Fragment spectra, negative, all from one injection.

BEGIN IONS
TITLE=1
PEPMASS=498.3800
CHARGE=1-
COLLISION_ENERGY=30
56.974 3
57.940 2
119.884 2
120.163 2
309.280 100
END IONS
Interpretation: Probably CAR 20:1, C27H51NO4, as [M+HCOO]-. Retention 7.1 min.
Fragment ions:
- m/z 309.280 C20H37O2- (loss of C8H15NO4)

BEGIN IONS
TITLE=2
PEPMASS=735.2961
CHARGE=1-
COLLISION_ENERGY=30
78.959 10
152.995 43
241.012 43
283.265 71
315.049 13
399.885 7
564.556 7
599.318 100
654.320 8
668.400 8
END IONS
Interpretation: Candidate ion formulas, none certain: C28H52N2O18P- 0.25. Retention 6.6 min.

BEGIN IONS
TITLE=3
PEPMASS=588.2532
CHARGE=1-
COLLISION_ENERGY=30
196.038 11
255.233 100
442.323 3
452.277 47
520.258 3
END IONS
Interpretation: Candidate ion formulas, none certain: C24H48NO9P2S- 0.11. Retention 6.4 min.

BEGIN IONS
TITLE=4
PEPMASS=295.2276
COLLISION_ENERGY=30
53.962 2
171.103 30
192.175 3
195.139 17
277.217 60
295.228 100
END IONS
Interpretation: A weak lead: FA 18:2;O, C18H32O3, [M-H]-. Retention 5.3 min.
Fragment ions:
- m/z 171.103 C9H15O3- (loss of C9H16)
- m/z 195.139 C12H19O2- (loss of C6H12O)
- m/z 277.217 C18H29O2- (loss of H2O)
- m/z 295.228 C18H31O3- (precursor)

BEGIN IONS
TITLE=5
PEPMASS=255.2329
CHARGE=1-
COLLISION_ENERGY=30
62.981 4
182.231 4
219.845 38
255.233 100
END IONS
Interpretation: Composition C16H31O2-; not identified further. Retention 5.9 min.

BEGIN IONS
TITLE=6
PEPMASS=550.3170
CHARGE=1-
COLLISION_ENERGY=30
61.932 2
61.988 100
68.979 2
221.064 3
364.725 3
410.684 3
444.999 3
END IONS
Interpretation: Candidate ion formulas, none certain: C33H44NO6- 0.48. Retention 7.2 min.

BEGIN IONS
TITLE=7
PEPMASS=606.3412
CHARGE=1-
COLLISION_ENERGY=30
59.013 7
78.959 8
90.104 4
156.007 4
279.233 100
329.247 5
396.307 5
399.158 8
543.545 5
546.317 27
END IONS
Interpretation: Probably PC 20:2, C28H52NO8P, as [M+HCOO]-. Retention 5.7 min.
Fragment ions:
- m/z 59.013 C2H3O2-
- m/z 78.959 O3P-
- m/z 156.007 C2H7NO5P-
- m/z 279.233 C18H31O2-

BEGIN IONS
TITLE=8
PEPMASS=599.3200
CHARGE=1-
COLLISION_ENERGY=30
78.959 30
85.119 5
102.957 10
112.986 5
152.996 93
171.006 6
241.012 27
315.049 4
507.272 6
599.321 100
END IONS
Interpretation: Probably LPI 18:0, C27H53O12P, as [M-H]-. Retention 6.3 min.
Fragment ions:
- m/z 78.959 O3P-
- m/z 152.996 C3H6O5P-
- m/z 171.006 C3H8O6P-
- m/z 241.012 C6H10O8P-
- m/z 315.049 C9H16O10P-
- m/z 507.272 C24H44O9P- (loss of C3H8O3)
- m/z 599.321 C27H52O12P- (precursor)

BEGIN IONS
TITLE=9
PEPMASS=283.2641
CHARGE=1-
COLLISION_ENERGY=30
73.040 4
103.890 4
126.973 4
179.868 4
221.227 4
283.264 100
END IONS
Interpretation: Composition C18H35O2-; not identified further. Retention 7.0 min.

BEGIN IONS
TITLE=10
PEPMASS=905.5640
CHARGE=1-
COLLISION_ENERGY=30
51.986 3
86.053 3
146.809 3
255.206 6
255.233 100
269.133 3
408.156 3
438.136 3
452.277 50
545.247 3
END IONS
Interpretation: Tentative composition C42H87N2O14P2-. Likely class: Glycerophospholipids. This ion alone may not settle the call. Retention 6.4 min.
Fragment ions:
- m/z 255.233 C16H31O2-

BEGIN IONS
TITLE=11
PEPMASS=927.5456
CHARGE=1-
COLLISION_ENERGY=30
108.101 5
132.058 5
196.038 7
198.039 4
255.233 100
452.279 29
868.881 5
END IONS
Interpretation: Tentative composition C42H86N2NaO14P2-. This ion alone may not settle the call. Retention 6.4 min.
Fragment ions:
- m/z 198.039 C6H9NNaO5-
- m/z 255.233 C16H31O2-

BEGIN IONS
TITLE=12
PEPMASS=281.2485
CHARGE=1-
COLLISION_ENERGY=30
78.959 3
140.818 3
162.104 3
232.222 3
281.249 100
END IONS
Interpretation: Composition C18H33O2-; not identified further. May be an in-source fragment. Retention 6.0 min.

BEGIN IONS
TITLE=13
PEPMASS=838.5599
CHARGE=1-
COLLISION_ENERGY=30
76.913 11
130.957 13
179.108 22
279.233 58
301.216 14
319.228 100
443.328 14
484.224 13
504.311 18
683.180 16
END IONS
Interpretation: A weak lead: PC 38:5;O2, C46H82NO10P, [M-H]-. Retention 5.5 min.
Fragment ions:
- m/z 179.108 C11H15O2-
- m/z 279.233 C18H31O2-
- m/z 319.228 C20H31O3-
- m/z 484.224 C24H37O8P-•
- m/z 504.311 C25H47NO7P-

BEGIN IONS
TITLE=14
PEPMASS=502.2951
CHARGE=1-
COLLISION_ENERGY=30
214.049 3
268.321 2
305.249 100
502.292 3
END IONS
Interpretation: Ion C25H45NO7P-, likely [M-H]- of C25H46NO7P; structure open. Likely class: Glycerophospholipids. A better scan would help confirm this. Retention 5.8 min.
Fragment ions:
- m/z 305.249 C20H33O2- (loss of C5H12NO5P)
- m/z 502.292 C25H45NO7P- (precursor)

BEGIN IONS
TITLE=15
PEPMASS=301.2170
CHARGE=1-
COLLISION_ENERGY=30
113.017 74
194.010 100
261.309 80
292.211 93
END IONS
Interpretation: Tentative composition C20H29O2-. May be an in-source fragment. Some main peaks are unassigned, so the spectrum may be mixed. Retention 5.6 min.

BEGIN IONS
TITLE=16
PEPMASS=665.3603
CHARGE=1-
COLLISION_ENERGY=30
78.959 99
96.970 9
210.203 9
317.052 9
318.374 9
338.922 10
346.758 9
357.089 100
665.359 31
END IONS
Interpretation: Candidate ion formulas, none certain: C39H54O7P- 0.40. Retention 6.4 min.

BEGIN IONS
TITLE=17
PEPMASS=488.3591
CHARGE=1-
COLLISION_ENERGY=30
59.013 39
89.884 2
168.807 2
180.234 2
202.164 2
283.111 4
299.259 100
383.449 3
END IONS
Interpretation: A weak lead: CAR 18:0;O, C25H49NO5, [M+HCOO]-. Retention 6.1 min.
Fragment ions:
- m/z 59.013 C2H3O2-
- m/z 299.259 C18H35O3- (loss of C8H15NO4)

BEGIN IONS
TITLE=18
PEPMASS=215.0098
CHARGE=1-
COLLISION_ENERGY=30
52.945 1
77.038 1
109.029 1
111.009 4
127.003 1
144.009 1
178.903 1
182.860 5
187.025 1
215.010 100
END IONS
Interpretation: Tentative composition C10H3N2O4-. Retention 6.9 min.

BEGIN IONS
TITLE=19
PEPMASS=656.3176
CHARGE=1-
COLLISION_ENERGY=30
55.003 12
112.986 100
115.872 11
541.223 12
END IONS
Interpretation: Tentative composition C30H52NNaO11P-. This ion alone may not settle the call. Retention 5.3 min.
Fragment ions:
- m/z 112.986 C2H2NaO4-

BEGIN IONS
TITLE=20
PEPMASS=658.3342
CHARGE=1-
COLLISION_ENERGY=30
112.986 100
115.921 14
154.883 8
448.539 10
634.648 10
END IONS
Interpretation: Tentative composition C30H54NNaO11P-. This ion alone may not settle the call. Retention 5.7 min.
Fragment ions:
- m/z 112.986 C2H2NaO4-

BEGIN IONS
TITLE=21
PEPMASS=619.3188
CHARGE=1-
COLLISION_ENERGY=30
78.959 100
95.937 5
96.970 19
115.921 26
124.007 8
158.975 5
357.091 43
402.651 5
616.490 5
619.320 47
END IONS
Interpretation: [M-H]- of C29H53N2O8PS; probably CCCCCC=CCC=CCCCCCCCC(=O)SCCNC(=O)CCNC(=O)C(O)C(C)(C)COP(=O)(O)O or a near isomer. Retention 6.0 min.
Fragment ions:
- m/z 78.959 O3P-
- m/z 96.970 H2O4P-
- m/z 124.007 C2H6NO3S-
- m/z 158.975 C5H3O4S-
- m/z 619.320 C29H52N2O8PS- (precursor)
Possible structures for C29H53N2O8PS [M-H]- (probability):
- 73% CCCCCC=CCC=CCCCCCCCC(=O)SCCNC(=O)CCNC(=O)C(O)C(C)(C)COP(=O)(O)O
- 27% not listed

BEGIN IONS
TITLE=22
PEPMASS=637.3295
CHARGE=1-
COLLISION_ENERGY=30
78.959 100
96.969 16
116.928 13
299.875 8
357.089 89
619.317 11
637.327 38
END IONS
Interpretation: Candidate ion formulas, none certain: C29H54N2O9PS- 0.71. Top candidate: [M-H]- of C29H55N2O9PS. Assuming C29H54N2O9PS-: main product ions: 619.317 C29H52N2O8PS-, 357.089 C11H22N2O7PS-, 96.969 H2O4P-, 78.959 O3P-. Retention 5.5 min.

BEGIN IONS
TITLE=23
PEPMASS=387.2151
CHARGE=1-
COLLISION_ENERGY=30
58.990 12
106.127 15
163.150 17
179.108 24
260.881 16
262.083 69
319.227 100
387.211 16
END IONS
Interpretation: Probably FA 20:4;O, C20H32O3, as [M-H+HCOONa]-. This ion alone may not settle the call. Retention 5.5 min.
Fragment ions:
- m/z 163.150 C12H19-
- m/z 179.108 C11H15O2-
- m/z 262.083 C12H15NaO5-•
- m/z 319.227 C20H31O3- (loss of CHNaO2)

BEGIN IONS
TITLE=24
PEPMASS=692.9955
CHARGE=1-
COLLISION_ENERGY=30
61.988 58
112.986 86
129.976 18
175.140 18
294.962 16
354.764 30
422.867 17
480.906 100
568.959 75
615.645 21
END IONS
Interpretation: Likely inorganic or metal-containing ion. Retention 6.2 min.

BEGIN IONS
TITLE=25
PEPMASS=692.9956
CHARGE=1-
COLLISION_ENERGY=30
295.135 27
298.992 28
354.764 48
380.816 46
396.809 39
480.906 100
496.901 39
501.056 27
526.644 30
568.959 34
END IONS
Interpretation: Likely inorganic or metal-containing ion. Retention 5.8 min.

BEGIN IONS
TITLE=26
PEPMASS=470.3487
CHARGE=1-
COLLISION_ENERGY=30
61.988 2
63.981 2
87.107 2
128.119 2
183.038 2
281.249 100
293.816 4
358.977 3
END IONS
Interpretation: Tentative composition C26H48NO6-. Retention 6.0 min.
Fragment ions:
- m/z 281.249 C18H33O2- (loss of C8H15NO4)

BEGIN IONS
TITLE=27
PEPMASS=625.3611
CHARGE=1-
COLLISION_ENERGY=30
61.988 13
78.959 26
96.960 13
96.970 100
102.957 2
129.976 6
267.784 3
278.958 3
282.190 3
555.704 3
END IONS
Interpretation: Candidate ion formulas, none certain: C24H58N4O10PS- 0.23. Retention 6.3 min.

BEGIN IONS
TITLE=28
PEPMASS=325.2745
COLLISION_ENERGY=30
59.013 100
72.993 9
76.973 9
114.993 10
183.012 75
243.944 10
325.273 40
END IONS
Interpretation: Tentative composition C20H37O3-. The spectrum may be mixed. Retention 6.2 min.
Fragment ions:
- m/z 59.013 C2H3O2-
- m/z 72.993 C2HO3-
- m/z 325.273 C20H37O3- (precursor)

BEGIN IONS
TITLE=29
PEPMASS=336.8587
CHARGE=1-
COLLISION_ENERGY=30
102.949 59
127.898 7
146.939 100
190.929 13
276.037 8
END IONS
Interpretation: Likely inorganic or metal-containing ion. Retention 5.4 min.

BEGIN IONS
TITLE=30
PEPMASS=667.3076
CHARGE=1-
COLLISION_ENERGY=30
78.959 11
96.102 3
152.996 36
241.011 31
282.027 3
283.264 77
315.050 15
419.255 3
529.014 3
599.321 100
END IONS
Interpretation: Probably LPI 18:0, C27H53O12P, as [M-H+HCOONa]-. This ion alone may not settle the call. Retention 6.7 min.
Fragment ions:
- m/z 78.959 O3P-
- m/z 283.264 C18H35O2-
- m/z 599.321 C27H52O12P- (loss of CHNaO2)

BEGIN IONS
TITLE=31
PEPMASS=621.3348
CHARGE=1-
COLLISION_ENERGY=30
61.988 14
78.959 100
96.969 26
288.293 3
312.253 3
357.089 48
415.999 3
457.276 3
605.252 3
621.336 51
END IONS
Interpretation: Tentative composition C29H54N2O8PS-. Retention 6.9 min.
Fragment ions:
- m/z 78.959 O3P-
- m/z 96.969 H2O4P-
- m/z 357.089 C11H22N2O7PS-
- m/z 621.336 C29H54N2O8PS- (precursor)

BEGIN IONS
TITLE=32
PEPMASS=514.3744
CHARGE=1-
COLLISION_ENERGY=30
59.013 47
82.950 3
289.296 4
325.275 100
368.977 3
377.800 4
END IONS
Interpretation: Candidate ion formulas, none certain: C28H52NO7- 0.86. Assuming C28H52NO7-: fragment formulas: 325.275 C20H37O3-, 59.013 C2H3O2-. Retention 6.2 min.

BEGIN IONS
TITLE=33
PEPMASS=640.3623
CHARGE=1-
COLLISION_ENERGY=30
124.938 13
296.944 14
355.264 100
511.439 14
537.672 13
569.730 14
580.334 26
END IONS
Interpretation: A weak lead: LPC 24:6, C32H54NO7P, [M+HCOO]-. Retention 5.8 min.
Fragment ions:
- m/z 355.264 C24H35O2-

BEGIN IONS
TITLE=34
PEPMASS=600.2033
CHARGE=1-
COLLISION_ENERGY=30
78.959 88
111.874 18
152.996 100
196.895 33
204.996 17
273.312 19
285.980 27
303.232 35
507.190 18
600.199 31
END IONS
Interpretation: Candidate ion formulas, none certain: C18H39N3O17P- 0.35. Retention 5.4 min.

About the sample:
Instrument: Thermo Q Exactive Orbitrap
Sample: method: negative mode; run type: pooled QC; material: Heart; treatment: High Fat Diet; chromatography: Reversed phase; Imtakt Cadenza CD-C18 (150 x 2.1mm, 3um)
Data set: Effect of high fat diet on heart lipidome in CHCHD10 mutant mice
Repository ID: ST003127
